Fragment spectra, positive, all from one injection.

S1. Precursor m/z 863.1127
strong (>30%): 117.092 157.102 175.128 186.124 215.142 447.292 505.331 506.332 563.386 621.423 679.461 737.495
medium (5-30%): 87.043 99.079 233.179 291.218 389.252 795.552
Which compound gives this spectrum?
By mass alone: 157.102 C12H13+. No confident formula. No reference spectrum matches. It comes off at 9.2 min.

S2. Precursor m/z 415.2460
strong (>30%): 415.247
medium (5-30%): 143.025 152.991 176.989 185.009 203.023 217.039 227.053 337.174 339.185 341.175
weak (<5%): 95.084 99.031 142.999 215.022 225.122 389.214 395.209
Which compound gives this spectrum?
No confident formula. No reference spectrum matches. It comes off at 7.4 min.

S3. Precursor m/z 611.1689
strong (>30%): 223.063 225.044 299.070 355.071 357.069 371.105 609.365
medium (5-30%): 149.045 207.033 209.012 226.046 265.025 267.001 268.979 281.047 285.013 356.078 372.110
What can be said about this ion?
By mass alone: 149.045 C5H9O5+. No confident formula. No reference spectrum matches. It comes off at 7.9 min.

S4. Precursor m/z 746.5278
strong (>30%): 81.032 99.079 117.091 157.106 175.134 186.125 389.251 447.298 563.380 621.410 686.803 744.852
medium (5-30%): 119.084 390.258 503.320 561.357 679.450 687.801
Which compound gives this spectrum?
No confident formula. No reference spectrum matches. It comes off at 8.3 min.

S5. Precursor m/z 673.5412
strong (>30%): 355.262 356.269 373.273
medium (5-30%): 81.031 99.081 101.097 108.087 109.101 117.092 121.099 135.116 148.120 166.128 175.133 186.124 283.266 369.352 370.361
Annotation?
The ion is C42H73O6+. It comes off at 8.9 min.

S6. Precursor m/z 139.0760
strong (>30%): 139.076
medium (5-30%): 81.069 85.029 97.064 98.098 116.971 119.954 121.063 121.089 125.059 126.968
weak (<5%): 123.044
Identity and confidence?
The ion is C8H11O2+. This scan alone may not settle the call. It comes off at 9.9 min.

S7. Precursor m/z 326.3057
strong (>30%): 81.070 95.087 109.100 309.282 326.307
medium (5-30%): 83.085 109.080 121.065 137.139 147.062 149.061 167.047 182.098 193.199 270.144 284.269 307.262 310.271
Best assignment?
Best ion formula, uncertain: C20H40NO2+. It comes off at 6.4 min.

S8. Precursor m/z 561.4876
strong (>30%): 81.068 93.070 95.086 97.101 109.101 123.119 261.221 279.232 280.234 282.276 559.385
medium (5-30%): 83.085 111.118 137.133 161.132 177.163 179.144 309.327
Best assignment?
The ion is C36H65O4+. This scan alone may not settle the call. Confidence 0.95. It comes off at 9.8 min.
Annotated peaks: 279.232 C18H31O2+; 261.221 C18H29O+; 179.144 C12H19O+; 177.163 C13H21+; 161.132 C12H17+; 137.133 C10H17+; 109.101 C8H13+; 97.101 C7H13+; 95.086 C7H11+; 93.070 C7H9+; 83.085 C6H11+

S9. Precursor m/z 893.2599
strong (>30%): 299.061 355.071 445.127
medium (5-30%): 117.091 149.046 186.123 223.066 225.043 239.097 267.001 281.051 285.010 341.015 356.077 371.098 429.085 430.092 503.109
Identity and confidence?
By mass alone: 149.046 C6H5N4O+, 117.091 C6H13O2+. No confident formula. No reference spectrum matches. It comes off at 9.5 min.

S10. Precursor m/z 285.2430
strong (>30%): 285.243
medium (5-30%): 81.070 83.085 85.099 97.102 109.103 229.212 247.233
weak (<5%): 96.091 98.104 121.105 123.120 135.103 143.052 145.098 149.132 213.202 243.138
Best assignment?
Best ion formula, uncertain: C17H33O3+. It comes off at 5.8 min.

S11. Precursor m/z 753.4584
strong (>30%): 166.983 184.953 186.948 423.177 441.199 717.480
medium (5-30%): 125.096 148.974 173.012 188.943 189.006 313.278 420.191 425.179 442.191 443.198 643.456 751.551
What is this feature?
Mass differences fit HCl to 717.480. By mass alone: 125.096 C8H13O+. No confident formula. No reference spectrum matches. It comes off at 6.7 min.

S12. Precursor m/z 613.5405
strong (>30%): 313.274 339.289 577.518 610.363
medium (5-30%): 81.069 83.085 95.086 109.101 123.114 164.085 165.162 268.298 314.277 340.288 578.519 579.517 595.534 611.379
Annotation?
The ion is C37H73O6+. This scan alone may not settle the call. Confidence 0.93. It comes off at 9.8 min.
Annotated peaks: 577.518 C37H69O4+ (2 H2O lost); 339.289 C21H39O3+; 313.274 C19H37O3+; 109.101 C8H13+; 95.086 C7H11+; 83.085 C6H11+

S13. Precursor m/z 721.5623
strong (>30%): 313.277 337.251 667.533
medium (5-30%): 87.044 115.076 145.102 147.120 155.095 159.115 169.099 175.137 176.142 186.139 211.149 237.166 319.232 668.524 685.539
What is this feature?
Best ion formula, uncertain: C43H77O8+. This scan alone may not settle the call. It comes off at 8.4 min.

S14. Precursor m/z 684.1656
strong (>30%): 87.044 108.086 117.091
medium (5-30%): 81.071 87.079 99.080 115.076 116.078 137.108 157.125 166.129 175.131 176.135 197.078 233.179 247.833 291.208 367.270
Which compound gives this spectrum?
By mass alone: 117.091 C6H13O2+, 115.076 C6H11O2+, 99.080 C6H11O+, 87.044 C4H7O2+. No confident formula. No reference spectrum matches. It comes off at 9.0 min.

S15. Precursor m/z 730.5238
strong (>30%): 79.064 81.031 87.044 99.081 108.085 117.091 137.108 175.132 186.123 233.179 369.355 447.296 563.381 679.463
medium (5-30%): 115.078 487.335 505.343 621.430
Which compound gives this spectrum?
By mass alone: 117.091 C6H13O2+, 87.044 C4H7O2+. No confident formula. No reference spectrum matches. It comes off at 10.0 min.

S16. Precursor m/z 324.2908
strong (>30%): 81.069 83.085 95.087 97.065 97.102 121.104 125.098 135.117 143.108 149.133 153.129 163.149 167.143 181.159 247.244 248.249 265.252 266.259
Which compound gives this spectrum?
The ion is C20H38NO2+. It comes off at 7.4 min.

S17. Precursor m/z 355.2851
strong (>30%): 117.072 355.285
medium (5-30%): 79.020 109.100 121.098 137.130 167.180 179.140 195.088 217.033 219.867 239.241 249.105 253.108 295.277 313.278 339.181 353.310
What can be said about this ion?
Best ion formula, uncertain: C21H39O4+. Much of the strong signal is not assigned to this ion. It comes off at 7.4 min.

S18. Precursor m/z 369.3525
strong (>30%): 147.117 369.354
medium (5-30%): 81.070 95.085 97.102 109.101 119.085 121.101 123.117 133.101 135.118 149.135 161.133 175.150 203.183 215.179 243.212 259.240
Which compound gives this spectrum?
[M+H-2H2O]+ of C27H48O2; a weak lead is 5-beta-cholestan-3-beta,6-beta-diol, CC(C)CCCC(C)C1CCC2C3CC(O)C4CC(O)CCC4(C)C3CCC12C or something close to it. Likely class: Steroids and steroid derivatives. Confidence 0.67. It comes off at 9.6 min.
Annotated peaks: 369.354 precursor; 215.179 C16H23+ (C11H22 lost); 161.133 C12H17+; 147.117 C11H15+; 133.101 C10H13+; 123.117 C9H15+; 121.101 C9H13+; 119.085 C9H11+; 109.101 C8H13+; 97.102 C7H13+; 95.085 C7H11+; 81.070 C6H9+
Candidates, with the chance of each: Cholesterol, CC(C)CCCC(C)C1CCC2C3CC=C4CC(O)CCC4(C)C3CCC12C as [M+H-H2O]+: 30%; 5-beta-cholestan-3-beta,6-beta-diol, CC(C)CCCC(C)C1CCC2C3CC(O)C4CC(O)CCC4(C)C3CCC12C as [M+H-2H2O]+: 5%; not listed: 65%

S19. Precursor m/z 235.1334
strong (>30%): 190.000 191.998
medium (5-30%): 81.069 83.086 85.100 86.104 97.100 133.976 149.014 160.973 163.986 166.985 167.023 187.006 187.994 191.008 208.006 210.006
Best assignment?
Best ion formula, uncertain: C14H19O3+. This scan alone may not settle the call. Much of the strong signal is not assigned to this ion. It comes off at 6.7 min.

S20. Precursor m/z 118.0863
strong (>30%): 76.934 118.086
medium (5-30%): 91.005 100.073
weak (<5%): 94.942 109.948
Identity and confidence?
Best ion formula, uncertain: C5H12NO2+. It comes off at 9.3 min.

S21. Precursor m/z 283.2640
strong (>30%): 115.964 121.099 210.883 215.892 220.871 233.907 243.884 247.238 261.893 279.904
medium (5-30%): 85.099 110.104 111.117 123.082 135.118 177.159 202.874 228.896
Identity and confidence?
Best ion formula, uncertain: C18H35O2+. Much of the strong signal is not assigned to this ion. It comes off at 9.4 min.

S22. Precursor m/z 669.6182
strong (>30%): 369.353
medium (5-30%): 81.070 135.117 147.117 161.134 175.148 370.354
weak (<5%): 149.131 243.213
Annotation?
[M+H]+ of C45H80O3; a weak lead is CCCCCCC(O)CCCCCCCCCCC(=O)OC1CCC2(C)C(=CCC3C2CCC2(C)C(C(C)CCCC(C)C)CCC32)C1 or something close to it. Likely class: Steroids and steroid derivatives. Confidence 0.52. It comes off at 9.2 min.
Annotated peaks: 369.353 C27H45+; 175.148 C13H19+; 147.117 C11H15+; 135.117 C10H15+; 81.070 C6H9+
Candidates for C45H80O3 [M+H]+, with the chance of each: CCCCCCC(O)CCCCCCCCCCC(=O)OC1CCC2(C)C(=CCC3C2CCC2(C)C(C(C)CCCC(C)C)CCC32)C1: 5%; CC(C)CCCC(C)C1CCC2C3CC=C4CC(OC(=O)CCCCCCCCCCCCCCCCCO)CCC4(C)C3CCC12C: 5%; not listed: 90%

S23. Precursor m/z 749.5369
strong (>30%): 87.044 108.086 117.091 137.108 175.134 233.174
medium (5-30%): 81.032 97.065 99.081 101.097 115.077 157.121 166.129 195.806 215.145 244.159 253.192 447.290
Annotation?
By mass alone: 117.091 C6H13O2+, 99.081 C6H11O+, 97.065 C6H9O+, 87.044 C4H7O2+. No confident formula. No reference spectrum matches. It comes off at 9.3 min.

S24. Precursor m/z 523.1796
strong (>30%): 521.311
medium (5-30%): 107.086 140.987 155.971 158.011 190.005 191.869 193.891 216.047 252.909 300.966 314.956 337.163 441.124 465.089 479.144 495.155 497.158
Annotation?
By mass alone: 107.086 C8H11+. No confident formula. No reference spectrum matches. It comes off at 7.9 min.

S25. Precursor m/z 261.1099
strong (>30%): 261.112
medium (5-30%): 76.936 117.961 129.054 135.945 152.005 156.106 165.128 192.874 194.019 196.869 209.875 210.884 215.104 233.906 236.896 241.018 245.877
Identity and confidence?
Mass differences fit CH2O2 to 215.104. By mass alone: 165.128 C11H17O+. No confident formula. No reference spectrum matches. It comes off at 7.6 min.

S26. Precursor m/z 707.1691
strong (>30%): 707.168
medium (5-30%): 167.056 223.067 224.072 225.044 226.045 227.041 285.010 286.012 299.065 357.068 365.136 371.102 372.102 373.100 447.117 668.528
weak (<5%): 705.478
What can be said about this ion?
By mass alone: 167.056 C6H7N4O2+. No confident formula. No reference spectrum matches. It comes off at 8.5 min.

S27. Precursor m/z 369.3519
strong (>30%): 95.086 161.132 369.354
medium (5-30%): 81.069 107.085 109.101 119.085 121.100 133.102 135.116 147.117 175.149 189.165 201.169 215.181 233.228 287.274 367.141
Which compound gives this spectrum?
By mass alone: 147.117 C11H15+, 133.102 C10H13+, 109.101 C8H13+, 107.085 C8H11+, 95.086 C7H11+. No confident formula. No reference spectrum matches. It comes off at 9.0 min.

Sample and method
Organism or sample type: Homo sapiens
Instrument: maXis
Material: stool
Extract: 90% ethanol
Cesarean delivery: No
Clinical group: rotavirus vaccine responder
Treatment: antibiotic use: <1 month
Project: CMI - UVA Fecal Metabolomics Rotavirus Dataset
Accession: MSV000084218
